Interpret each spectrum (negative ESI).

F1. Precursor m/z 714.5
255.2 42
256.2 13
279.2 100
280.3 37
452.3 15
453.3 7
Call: Tentative composition C39H73NO8P-. This spectrum alone may not be enough to confirm it.

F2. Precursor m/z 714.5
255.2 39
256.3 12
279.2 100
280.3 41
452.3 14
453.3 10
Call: Tentative composition C39H73NO8P-. This spectrum alone may not be enough to confirm it.

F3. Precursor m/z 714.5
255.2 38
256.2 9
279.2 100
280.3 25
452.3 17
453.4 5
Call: Tentative composition C39H73NO8P-. This spectrum alone may not be enough to confirm it.

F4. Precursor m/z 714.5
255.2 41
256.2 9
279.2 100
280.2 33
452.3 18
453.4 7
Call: Tentative composition C39H73NO8P-. This spectrum alone may not be enough to confirm it.

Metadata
Acquired on: LTQ-FT
